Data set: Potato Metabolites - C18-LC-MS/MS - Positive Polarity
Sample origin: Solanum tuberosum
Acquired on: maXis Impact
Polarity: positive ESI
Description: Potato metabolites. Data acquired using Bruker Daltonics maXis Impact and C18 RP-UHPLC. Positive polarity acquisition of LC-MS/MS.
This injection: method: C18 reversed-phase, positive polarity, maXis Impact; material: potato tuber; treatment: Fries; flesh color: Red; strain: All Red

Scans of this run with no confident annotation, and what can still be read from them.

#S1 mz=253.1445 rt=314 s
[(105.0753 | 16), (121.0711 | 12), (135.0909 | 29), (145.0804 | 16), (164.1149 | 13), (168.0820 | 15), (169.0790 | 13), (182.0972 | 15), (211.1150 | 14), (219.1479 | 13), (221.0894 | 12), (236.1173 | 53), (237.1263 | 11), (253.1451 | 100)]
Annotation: Precursor loses NH3 to 236.1173. Formula: undetermined. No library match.

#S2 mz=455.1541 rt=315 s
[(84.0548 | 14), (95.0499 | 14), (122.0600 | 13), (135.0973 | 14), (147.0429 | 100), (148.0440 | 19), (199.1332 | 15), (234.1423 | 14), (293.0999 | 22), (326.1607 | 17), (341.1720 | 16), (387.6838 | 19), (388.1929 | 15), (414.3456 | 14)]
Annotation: Precursor loses C6H10O5 to 293.0999. By mass alone: 95.0499 C6H7O+, 84.0548 C3H6N3+. Formula: undetermined. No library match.

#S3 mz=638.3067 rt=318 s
[(112.1091 | 12), (123.0452 | 11) <C7H7O2+>, (177.0551 | 17) <C10H9O3+>, (222.1131 | 100) <C12H16NO3+>, (223.1154 | 15), (271.0615 | 22) <C15H11O5+>, (293.1875 | 80) <C16H25N2O3+>, (323.1093 | 12) <C11H19N2O9+>, (456.2498 | 86), (457.2492 | 22) <C29H33N2O3+>, (458.2308 | 14), (474.2617 | 50), (475.2614 | 15), (638.3026 | 27) <precursor>]
Annotation: Tentative composition C34H44N3O9+.
Chance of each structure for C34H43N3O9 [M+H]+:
  O=C(CCc1ccc(O)c(O)c1)NCCCCN(CCCNC(=O)CCc1ccc(O)c(O)c1)C(=O)CCc1ccc(O)c(O)c1, p=37%
  O=C(CCc1ccc(O)c(O)c1)NCCCN(CCCCNC(=O)CCc1cc(O)ccc1O)C(=O)CCc1ccc(O)c(O)c1 (in silico), p=4%
  other, p=59%

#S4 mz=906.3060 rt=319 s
[(147.0437 | 96) <C9H7O2+>, (148.0474 | 11), (177.0565 | 11) <C13H7N+•>, (213.0916 | 13) <C14H13O2+>, (271.0603 | 60) <C15H11O5+>, (272.0616 | 24), (275.0894 | 11) <C15H15O5+>, (287.0547 | 17) <C15H11O6+>, (288.0587 | 12), (293.1020 | 100) <C15H17O6+>, (459.1760 | 10) <C35H23O+>, (541.1082 | 11), (887.2536 | 13), (904.5154 | 11)]
Annotation: Tentative composition C42H52NO21+.

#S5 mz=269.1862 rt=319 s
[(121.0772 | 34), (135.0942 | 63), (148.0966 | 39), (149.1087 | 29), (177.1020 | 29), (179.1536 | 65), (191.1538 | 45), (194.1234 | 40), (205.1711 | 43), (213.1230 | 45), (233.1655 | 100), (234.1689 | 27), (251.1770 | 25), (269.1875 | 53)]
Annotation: Possibly a dimer of the ion at 135.0942. Precursor loses H2O to 251.1770, 2 H2O to 233.1655, C4H8 to 213.1230, CH2O2 + H2O to 205.1711. By mass alone: 148.0966 C6H14NO3+. Formula: undetermined. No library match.

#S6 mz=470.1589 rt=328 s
[(84.0822 | 9), (182.0265 | 98) <C8H8NO2S+>, (192.1002 | 68), (193.1062 | 11), (204.1031 | 14) <C12H14NO2+>, (209.0623 | 15) <C11H13O2S+>, (210.0987 | 9) <C7H16NO6+>, (220.0796 | 15) <C12H14NOS+>, (222.0941 | 18) <C12H16NOS+>, (238.0901 | 100) <C12H16NO2S+>, (239.0921 | 16), (285.0547 | 9) <C11H13N2O5S+>, (304.0983 | 11), (395.1234 | 22)]
Annotation: Ion C20H28N3O8S+, likely [M+H]+ of C20H27N3O8S; structure open.

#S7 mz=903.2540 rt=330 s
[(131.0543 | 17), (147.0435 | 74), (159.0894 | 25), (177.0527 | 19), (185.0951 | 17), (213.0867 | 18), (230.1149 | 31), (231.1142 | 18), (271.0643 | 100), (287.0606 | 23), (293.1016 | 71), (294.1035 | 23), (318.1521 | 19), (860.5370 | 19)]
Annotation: Tentative composition C42H47O22+.

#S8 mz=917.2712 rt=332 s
[(174.0845 | 5), (176.1474 | 5), (177.0511 | 5), (189.0984 | 5), (261.1235 | 5), (271.0607 | 100) <C15H11O5+>, (272.0628 | 17), (301.0714 | 33) <C16H13O6+>, (302.0729 | 13), (433.1113 | 15) <C21H21O10+>, (463.1237 | 10) <C22H23O11+>, (755.2222 | 19), (756.2278 | 14), (917.2684 | 10) <precursor>]
Annotation: Ion C43H49O22+, likely [M]+ of C43H49O22; structure open. Class: Flavonoids.
Chance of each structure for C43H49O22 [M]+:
  Pelargonidin 3-(4'''-feruloylrutinoside)-5-glucoside, COc1cc(C=CC(=O)OC2C(C)OC(OCC3OC(Oc4cc5c(OC6OC(CO)C(O)C(O)C6O)cc(O)cc5[o+]c4-c4ccc(O)cc4)C(O)C(O)C3O)C(O)C2O)ccc1O, p=27%
  other, p=73%

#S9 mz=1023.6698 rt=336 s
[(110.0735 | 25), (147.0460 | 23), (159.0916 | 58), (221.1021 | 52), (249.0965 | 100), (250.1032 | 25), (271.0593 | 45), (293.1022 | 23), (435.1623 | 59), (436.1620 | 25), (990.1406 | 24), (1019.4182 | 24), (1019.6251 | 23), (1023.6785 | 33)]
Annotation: By mass alone: 159.0916 C10H11N2+. Commonly read as 159.0916 (tryptophan immonium), though other structures fit. Formula: undetermined. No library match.

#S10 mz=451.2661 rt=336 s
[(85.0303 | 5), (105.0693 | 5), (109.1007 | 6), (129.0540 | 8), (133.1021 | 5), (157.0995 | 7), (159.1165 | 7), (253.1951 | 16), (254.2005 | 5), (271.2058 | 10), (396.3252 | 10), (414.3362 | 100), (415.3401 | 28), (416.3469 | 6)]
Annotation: By mass alone: 159.1165 C12H15+, 133.1021 C10H13+, 109.1007 C8H13+. Formula: undetermined. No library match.

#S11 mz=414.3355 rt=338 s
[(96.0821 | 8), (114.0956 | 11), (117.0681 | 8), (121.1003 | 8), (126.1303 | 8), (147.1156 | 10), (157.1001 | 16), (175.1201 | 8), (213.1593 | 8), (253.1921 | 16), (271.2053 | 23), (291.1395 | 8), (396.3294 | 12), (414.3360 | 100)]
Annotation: Ion formula C27H44NO2+; adduct and structure open. A better scan would help confirm this.

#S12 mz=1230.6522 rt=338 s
[(129.0542 | 30) <C6H9O3+>, (145.0556 | 13), (147.0651 | 44) <C6H11O4+>, (163.0570 | 30), (271.0587 | 13) <C15H11O5+>, (309.1159 | 46) <C12H21O9+>, (325.1150 | 14), (383.3313 | 100) <C27H43O+>, (384.3330 | 40), (401.3406 | 42) <C27H45O2+>, (402.3453 | 14), (433.1173 | 14) <C14H25O15+>, (471.1747 | 13) <C36H23O+>, (545.3834 | 40)]
Annotation: Ion C57H100NO27+, likely [M+NH4]+ of C57H96O27; structure open. Class: Steroids and steroid derivatives.

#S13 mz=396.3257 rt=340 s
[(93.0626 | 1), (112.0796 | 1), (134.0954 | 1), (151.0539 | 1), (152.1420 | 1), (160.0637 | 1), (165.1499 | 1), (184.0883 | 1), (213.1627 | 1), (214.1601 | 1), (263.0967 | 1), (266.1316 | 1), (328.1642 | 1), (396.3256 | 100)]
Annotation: Tentative composition C27H42NO+. A better scan would help confirm this.

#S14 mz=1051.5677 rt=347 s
[(111.0429 | 23) <C6H7O2+>, (129.0562 | 43), (147.0657 | 39) <C6H11O4+>, (253.1973 | 24), (255.2107 | 25) <C19H27+>, (271.2059 | 77) <C19H27O+>, (272.2104 | 23), (293.1116 | 31), (381.3133 | 59) <C27H41O+>, (382.3315 | 22), (399.3249 | 100) <C27H43O2+>, (415.3148 | 22), (417.3353 | 41) <C27H45O3+>, (868.5134 | 22) <C46H76O15+•>]
Annotation: Ion C51H87O22+, likely [M+H]+ of C51H86O22; structure open. Class: Steroids and steroid derivatives.

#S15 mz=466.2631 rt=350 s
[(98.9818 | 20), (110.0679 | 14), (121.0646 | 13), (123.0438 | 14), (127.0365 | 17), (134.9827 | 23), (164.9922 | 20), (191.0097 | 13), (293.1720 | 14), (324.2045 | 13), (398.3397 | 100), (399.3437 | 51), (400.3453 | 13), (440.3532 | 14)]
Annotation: Formula: undetermined. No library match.

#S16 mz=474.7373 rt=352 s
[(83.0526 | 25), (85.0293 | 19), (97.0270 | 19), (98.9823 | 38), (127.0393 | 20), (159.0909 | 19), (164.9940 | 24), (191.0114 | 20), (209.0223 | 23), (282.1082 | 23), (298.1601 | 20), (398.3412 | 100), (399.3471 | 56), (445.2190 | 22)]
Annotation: By mass alone: 85.0293 C4H5O2+. Formula: undetermined. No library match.

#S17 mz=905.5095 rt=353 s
[(99.0799 | 12) <C6H11O+>, (127.0374 | 11), (145.0507 | 24) <C6H9O4+>, (147.0433 | 13) <C9H7O2+>, (159.1114 | 10), (163.0634 | 19), (253.1949 | 14) <C19H25+>, (255.2143 | 13), (271.0624 | 13), (272.0712 | 12), (383.3327 | 100) <C27H43O+>, (384.3341 | 17), (401.3407 | 12) <C27H45O2+>, (545.3854 | 15) <C33H53O6+>]
Annotation: Ion C45H77O18+, likely [M+H]+ of C45H76O18; structure open. Class: Steroids and steroid derivatives.
Chance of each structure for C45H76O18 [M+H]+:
  CC(C)C(CCC(C)C1C(O)CC2C3CC=C4CC(OC5OC(COC6OC(CO)C(O)C(O)C6O)C(O)C(O)C5O)CCC4(C)C3CCC21C)OC1OC(CO)C(O)C(O)C1O, p=15%
  CC(CCC1OC2CC3C4CCC5CC(OC6OC(CO)C(O)C(O)C6OC6OC(CO)C(O)C(O)C6O)CCC5(C)C4CCC3(C)C2C1C)COC1C(CO)OC(O)C(O)C1O, p=7%
  other, p=78%

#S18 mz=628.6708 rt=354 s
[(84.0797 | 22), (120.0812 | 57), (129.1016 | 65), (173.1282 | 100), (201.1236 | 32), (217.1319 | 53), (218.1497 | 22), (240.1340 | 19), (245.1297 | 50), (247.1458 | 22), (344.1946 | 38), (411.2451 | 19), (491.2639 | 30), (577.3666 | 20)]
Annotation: By mass alone: 120.0812 C8H10N+, 84.0797 C5H10N+. Commonly read as 120.0812 (phenylalanine immonium), 84.0797 (lysine or pipecolate immonium), though other structures fit. Formula: undetermined. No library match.

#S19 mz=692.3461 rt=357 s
[(161.0924 | 20), (187.1143 | 21), (187.1503 | 27), (189.1261 | 21) <C13H17O+>, (205.1194 | 25), (215.1419 | 34) <C15H19O+>, (233.1547 | 100) <C15H21O2+>, (241.1976 | 19), (269.1902 | 22) <C19H25O+>, (279.1678 | 20), (287.2000 | 43) <C19H27O2+>, (297.1842 | 66) <C20H25O2+>, (315.1931 | 70) <C20H27O3+>, (622.0284 | 42)]
Annotation: Tentative composition C32H54NO15+.

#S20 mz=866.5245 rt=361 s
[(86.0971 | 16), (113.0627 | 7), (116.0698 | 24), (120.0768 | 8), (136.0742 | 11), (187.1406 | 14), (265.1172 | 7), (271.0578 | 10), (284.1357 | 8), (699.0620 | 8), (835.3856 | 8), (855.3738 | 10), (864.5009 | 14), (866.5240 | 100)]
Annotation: By mass alone: 116.0698 C5H10NO2+, 86.0971 C5H12N+. Commonly read as 86.0971 (leucine or isoleucine immonium), though other structures fit. Formula: undetermined. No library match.

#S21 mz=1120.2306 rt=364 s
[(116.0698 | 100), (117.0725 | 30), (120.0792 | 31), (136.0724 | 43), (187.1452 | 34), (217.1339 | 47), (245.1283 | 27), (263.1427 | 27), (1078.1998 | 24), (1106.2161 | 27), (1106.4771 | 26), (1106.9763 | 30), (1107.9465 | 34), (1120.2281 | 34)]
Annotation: By mass alone: 116.0698 C5H10NO2+. Formula: undetermined. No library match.

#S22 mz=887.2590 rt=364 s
[(120.0809 | 4), (129.1042 | 4), (245.1294 | 6), (271.0598 | 100) <C15H11O5+>, (271.2037 | 6) <C19H27O+>, (272.0644 | 21), (396.3002 | 4), (413.3112 | 4), (414.1515 | 4), (433.1103 | 17), (434.1185 | 4), (499.1527 | 5) <C15H31O18+>, (725.2026 | 12) <C36H37O16+>, (887.2586 | 7) <precursor>]
Annotation: Ion C42H47O21+, likely [M]+ of C42H47O21; structure open.
Chance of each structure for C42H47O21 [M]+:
  Pelargonidin 3-(4'''-p-coumarylrutinoside)-5-glucoside, CC1OC(OCC2OC(Oc3cc4c(OC5OC(CO)C(O)C(O)C5O)cc(O)cc4[o+]c3-c3ccc(O)cc3)C(O)C(O)C2O)C(O)C(O)C1OC(=O)C=Cc1ccc(O)cc1, p=46%
  other, p=54%

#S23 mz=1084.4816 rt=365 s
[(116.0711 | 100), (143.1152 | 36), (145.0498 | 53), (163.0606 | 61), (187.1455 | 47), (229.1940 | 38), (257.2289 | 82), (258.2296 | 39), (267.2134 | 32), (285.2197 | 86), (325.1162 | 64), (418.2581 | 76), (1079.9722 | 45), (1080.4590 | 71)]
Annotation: By mass alone: 116.0711 C5H10NO2+. Formula: undetermined. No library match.

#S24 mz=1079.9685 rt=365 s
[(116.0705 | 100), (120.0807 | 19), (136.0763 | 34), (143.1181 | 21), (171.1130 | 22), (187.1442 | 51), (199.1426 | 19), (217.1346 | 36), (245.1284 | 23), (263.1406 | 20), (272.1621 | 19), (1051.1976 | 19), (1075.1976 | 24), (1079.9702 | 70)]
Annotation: By mass alone: 136.0763 C8H10NO+, 120.0807 C8H10N+, 116.0705 C5H10NO2+. Commonly read as 136.0763 (tyrosine immonium), 120.0807 (phenylalanine immonium), though other structures fit. Formula: undetermined. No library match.

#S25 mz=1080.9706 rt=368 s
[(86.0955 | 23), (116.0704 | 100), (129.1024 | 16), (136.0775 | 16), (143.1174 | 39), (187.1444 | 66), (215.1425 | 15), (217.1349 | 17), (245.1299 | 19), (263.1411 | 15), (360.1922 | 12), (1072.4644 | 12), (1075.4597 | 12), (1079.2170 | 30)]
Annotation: By mass alone: 116.0704 C5H10NO2+, 86.0955 C5H12N+. Commonly read as 86.0955 (leucine or isoleucine immonium), though other structures fit. Formula: undetermined. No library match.

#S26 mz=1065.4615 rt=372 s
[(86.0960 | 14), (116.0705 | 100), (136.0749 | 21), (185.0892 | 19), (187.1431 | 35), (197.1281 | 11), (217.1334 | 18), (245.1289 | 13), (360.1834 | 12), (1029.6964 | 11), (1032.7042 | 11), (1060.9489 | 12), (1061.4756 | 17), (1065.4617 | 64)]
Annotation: By mass alone: 116.0705 C5H10NO2+, 86.0960 C5H12N+. Formula: undetermined. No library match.

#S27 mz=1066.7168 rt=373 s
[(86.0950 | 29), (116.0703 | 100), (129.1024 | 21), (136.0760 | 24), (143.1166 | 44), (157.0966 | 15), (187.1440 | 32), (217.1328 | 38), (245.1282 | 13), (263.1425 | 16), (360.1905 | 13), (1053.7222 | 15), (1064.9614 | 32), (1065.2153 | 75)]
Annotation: By mass alone: 116.0703 C5H10NO2+. Formula: undetermined. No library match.

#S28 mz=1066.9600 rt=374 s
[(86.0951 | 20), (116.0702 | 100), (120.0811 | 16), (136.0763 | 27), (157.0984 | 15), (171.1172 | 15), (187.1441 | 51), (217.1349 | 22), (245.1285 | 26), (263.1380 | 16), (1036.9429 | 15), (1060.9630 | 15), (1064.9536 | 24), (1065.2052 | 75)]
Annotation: By mass alone: 171.1172 C13H15+, 136.0763 C8H10NO+, 120.0811 C8H10N+, 116.0702 C5H10NO2+. Commonly read as 136.0763 (tyrosine immonium), 120.0811 (phenylalanine immonium), though other structures fit. Formula: undetermined. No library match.

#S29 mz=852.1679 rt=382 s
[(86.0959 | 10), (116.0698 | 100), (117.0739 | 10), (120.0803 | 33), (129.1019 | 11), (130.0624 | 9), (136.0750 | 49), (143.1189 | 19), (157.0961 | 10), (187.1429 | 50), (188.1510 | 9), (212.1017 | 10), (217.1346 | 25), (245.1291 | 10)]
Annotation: By mass alone: 143.1189 C7H15N2O+, 120.0803 C8H10N+, 116.0698 C5H10NO2+, 86.0959 C5H12N+. Commonly read as 120.0803 (phenylalanine immonium), though other structures fit. Formula: undetermined. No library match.
